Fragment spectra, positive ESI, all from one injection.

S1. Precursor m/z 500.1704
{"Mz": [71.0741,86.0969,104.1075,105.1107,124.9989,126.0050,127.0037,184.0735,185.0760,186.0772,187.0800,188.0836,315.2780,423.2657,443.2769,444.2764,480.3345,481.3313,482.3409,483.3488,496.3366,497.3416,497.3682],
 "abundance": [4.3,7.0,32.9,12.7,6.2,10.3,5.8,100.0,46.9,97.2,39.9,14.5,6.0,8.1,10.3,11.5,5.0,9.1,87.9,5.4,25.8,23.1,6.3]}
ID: Small ions: 127.0037 C5H3O4+, 104.1075 C5H14NO+, 86.0969 C5H12N+. Often a marker: 104.1075 (choline); isomers are possible. Elutes at 98 s.

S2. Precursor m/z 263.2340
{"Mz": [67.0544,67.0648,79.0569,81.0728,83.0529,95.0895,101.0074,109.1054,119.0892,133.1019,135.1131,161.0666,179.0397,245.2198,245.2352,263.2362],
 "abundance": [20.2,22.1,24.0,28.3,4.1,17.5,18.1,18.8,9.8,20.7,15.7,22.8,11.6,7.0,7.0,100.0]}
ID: Not annotated. Elutes at 133 s.

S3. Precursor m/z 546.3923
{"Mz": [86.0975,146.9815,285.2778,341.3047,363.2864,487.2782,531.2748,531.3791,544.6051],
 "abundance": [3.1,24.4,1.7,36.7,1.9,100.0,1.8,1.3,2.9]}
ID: Ion formula probably C27H58NNaO6P+. Elutes at 135 s.

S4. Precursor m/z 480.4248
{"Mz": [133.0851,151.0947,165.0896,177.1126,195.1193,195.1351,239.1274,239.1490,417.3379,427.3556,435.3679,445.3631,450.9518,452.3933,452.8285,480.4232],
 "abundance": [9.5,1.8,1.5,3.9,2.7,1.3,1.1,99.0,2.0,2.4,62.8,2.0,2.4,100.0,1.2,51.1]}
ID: Mass differences fit C2H4 to 452.3933, C2H7N to 435.3679. Elutes at 157 s.

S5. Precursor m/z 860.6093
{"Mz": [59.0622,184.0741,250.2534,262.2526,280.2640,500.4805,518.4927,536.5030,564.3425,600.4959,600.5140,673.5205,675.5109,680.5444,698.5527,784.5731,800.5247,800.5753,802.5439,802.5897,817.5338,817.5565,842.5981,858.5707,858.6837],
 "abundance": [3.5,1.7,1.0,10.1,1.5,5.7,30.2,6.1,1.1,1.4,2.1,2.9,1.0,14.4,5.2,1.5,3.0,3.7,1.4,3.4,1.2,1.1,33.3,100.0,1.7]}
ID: Ion formula probably C46H86NO13+. Elutes at 319 s.

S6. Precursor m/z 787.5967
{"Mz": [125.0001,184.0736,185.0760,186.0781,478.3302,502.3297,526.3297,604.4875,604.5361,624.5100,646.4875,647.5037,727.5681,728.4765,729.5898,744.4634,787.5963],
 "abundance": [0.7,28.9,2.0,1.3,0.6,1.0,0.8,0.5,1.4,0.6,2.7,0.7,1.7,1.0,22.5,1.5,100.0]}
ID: Ion formula probably C43H84N2O8P+. This ion alone may not settle the call. Elutes at 365 s.
Peak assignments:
- 184.0736 = C5H15NO4P+
- 727.5681 = C42H80O7P+ loss of CH4N2O
- 729.5898 = C41H82N2O6P+ loss of C2H2O2
- 787.5963 = C43H84N2O8P+ precursor

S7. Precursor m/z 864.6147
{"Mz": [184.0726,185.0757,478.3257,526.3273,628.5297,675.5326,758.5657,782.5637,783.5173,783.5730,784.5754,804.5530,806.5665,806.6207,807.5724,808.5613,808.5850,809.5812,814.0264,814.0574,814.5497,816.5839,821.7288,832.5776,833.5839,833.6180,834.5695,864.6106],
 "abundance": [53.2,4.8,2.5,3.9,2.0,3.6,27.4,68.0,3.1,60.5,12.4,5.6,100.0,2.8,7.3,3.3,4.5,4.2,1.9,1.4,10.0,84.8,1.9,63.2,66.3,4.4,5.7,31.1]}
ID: Ion formula probably C49H87NO9P+. Elutes at 373 s.

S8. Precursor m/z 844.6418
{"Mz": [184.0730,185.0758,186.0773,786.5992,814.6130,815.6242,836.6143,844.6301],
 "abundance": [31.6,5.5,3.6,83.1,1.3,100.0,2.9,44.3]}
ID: Ion formula probably C47H91NO9P+. Elutes at 427 s.
Peak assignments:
- 184.0730 = C5H15NO4P+
- 786.5992 = C44H85NO8P+ loss of C3H6O

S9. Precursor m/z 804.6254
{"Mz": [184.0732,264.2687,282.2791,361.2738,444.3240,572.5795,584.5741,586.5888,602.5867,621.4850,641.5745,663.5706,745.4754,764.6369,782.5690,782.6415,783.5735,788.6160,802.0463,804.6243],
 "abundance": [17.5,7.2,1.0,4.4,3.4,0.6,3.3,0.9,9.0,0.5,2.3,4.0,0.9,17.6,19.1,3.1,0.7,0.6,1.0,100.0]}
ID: Ion formula probably C46H88NNaO6P+. This ion alone may not settle the call. Elutes at 449 s.
Peak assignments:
- 264.2687 = C18H34N+
- 282.2791 = C18H36NO+
- 764.6369 = C46H87NO5P+ loss of HNaO
- 804.6243 = C46H88NNaO6P+ precursor

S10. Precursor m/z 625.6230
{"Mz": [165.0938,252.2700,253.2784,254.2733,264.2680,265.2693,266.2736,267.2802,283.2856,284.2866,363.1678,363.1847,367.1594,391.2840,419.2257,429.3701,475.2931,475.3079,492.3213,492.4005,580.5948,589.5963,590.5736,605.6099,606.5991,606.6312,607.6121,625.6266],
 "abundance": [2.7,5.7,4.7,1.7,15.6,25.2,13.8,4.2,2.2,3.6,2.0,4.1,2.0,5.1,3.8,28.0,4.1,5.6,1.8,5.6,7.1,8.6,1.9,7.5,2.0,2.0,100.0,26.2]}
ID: A weak lead: Cer 39:1;O2, C39H77NO3, [M+NH4]+. Elutes at 512 s.
Peak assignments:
- 252.2700 = C17H34N+
- 264.2680 = C18H34N+
- 267.2802 = C17H35N2+
- 607.6121 = C39H79N2O2+ loss of H2O
- 625.6266 = C39H81N2O3+ precursor

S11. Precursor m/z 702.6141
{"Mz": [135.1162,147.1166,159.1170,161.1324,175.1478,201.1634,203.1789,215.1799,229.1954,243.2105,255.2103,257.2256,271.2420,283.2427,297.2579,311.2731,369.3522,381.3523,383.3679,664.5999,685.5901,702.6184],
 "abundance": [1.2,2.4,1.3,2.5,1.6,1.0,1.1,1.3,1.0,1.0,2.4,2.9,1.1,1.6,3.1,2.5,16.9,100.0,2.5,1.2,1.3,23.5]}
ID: [M+NH4]+ of C48H76O2; probably SE 28:2/20:4, CCC=CCC=CCC=CCC=CCCCCCCC(=O)OC1CCC2(C)C(=CCC3C2CCC2(C)C(C(C)C=CC(C)C(C)C)CCC32)C1 or a near isomer. Likely class: Steroids and steroid derivatives. Elutes at 633 s.
Candidates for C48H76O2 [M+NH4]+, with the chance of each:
- 0.73 SE 28:2/20:4, CCC=CCC=CCC=CCC=CCCCCCCC(=O)OC1CCC2(C)C(=CCC3C2CCC2(C)C(C(C)C=CC(C)C(C)C)CCC32)C1
- 0.03 CCC=CCC=CCC=CCC=CCCCCCC(=O)OC1CCC2(C)C(=CCC3C2CCC2(C)C(C(C)C=CC(CC)C(C)C)CCC32)C1
- 0.24 not listed
Peak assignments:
- 369.3522 = C27H45+
- 381.3523 = C28H45+
- 702.6184 = C48H80NO2+ precursor

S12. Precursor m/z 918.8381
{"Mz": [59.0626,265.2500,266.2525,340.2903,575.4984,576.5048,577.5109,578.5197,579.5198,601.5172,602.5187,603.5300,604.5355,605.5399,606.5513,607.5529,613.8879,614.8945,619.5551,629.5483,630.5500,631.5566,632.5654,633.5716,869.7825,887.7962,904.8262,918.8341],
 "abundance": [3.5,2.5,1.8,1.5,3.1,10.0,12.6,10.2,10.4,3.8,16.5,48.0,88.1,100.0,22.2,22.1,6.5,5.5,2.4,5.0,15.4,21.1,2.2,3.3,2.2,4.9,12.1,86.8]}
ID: Ion formula probably C58H110NO6+. What was isolated is the M+2 isotope of that ion. Elutes at 642 s.

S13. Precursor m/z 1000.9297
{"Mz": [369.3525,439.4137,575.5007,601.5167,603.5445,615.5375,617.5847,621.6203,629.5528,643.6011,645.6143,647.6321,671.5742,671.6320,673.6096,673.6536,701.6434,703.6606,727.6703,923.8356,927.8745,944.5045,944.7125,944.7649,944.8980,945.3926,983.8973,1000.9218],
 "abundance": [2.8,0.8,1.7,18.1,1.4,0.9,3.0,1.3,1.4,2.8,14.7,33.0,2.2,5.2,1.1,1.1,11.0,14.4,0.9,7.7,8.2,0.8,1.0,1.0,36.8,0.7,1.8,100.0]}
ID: Ion formula probably C64H122NO6+. Likely class: Glycerolipids. Elutes at 698 s.
Peak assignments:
- 369.3525 = C27H45+
- 575.5007 = C37H67O4+
- 601.5167 = C39H69O4+
- 617.5847 = C41H77O3+
- 643.6011 = C43H79O3+
- 645.6143 = C43H81O3+
- 647.6321 = C43H83O3+
- 671.6320 = C45H83O3+
- 701.6434 = C46H85O4+
- 703.6606 = C46H87O4+
- 927.8745 = C61H115O5+ loss of C3H7NO
- 944.8980 = C61H118NO5+ loss of C3H4O
- 983.8973 = C64H119O6+ loss of NH3
- 1000.9218 = C64H122NO6+ precursor

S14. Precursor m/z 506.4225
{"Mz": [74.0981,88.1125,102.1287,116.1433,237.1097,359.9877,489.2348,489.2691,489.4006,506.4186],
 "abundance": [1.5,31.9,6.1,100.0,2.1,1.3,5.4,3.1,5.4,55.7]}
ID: Tentative formulas, best first: C31H56NO4+ (64% of fragment height). Small ions: 116.1433 C7H18N+, 102.1287 C6H16N+, 88.1125 C5H14N+. Elutes at 830 s.

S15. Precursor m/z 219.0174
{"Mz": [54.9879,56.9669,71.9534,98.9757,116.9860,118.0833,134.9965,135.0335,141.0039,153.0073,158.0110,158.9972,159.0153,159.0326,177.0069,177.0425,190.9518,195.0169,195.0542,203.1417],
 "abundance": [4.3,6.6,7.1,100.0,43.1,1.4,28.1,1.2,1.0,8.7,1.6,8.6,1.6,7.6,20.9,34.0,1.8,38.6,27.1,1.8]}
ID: Tentative formulas, best first: C4H13O6P2+ (56% of fragment height). Mass differences fit C2H2O to 177.0069. Elutes at 1098 s.

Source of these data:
Organism: Mus musculus
Sample metadata: material: plasma; treatment: maternal Mediterranean high-fat diet, no BPA; time: 10 months
Dataset: Metabolomics Workbench ST000670 - GNPS - Exposure to high fat diets and bisphenol
